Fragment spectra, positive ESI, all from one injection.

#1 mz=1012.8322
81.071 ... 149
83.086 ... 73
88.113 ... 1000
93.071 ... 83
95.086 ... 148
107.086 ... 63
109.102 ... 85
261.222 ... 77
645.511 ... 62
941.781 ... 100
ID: By mass alone: 109.102 C8H13+, 107.086 C8H11+, 95.086 C7H11+, 93.071 C7H9+, 88.113 C5H14N+, 83.086 C6H11+, 81.071 C6H9+. Observed at 15.4 min.

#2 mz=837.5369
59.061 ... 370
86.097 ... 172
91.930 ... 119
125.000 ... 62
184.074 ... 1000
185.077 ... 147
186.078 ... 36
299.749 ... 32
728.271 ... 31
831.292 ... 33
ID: By mass alone: 86.097 C5H12N+, 59.061 C2H7N2+. Observed at 8.0 min.

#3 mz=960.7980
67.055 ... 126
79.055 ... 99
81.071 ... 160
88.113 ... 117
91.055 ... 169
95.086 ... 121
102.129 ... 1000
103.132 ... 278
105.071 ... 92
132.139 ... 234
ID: By mass alone: 132.139 C7H18NO+, 105.071 C8H9+, 102.129 C6H16N+, 95.086 C7H11+, 91.055 C7H7+, 88.113 C5H14N+, 81.071 C6H9+, 79.055 C6H7+, 67.055 C5H7+. Possible markers: 91.055 (benzyl or tropylium). Observed at 16.2 min.

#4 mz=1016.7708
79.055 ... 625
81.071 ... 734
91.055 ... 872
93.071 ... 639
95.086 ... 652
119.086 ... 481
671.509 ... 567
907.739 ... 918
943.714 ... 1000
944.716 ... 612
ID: Best ion formula, uncertain: C67H102NO6+. Likely class: Glycerolipids. Confidence 0.85. Observed at 15.3 min.
Peak formulas, by exact mass: 944.716: C63H94NO5+ (loss of C4H8O) | 907.739: C65H95O2+ (loss of C2H7NO4) | 671.509: C45H67O4+ | 119.086: C9H11+ | 95.086: C7H11+ | 93.071: C7H9+ | 91.055: C7H7+ | 81.071: C6H9+ | 79.055: C6H7+

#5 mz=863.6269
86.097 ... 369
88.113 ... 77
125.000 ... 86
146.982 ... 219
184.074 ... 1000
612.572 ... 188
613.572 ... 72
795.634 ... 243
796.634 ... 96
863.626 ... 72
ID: By mass alone: 88.113 C5H14N+, 86.097 C5H12N+. Observed at 13.8 min.

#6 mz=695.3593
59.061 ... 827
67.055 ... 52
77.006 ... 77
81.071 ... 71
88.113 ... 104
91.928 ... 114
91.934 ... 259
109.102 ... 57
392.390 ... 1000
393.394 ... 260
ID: By mass alone: 109.102 C8H13+, 88.113 C5H14N+, 81.071 C6H9+, 67.055 C5H7+, 59.061 C2H7N2+. Observed at 13.4 min.

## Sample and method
Source: Homo sapiens
Mass spectrometer: Q-Exactive
Preparation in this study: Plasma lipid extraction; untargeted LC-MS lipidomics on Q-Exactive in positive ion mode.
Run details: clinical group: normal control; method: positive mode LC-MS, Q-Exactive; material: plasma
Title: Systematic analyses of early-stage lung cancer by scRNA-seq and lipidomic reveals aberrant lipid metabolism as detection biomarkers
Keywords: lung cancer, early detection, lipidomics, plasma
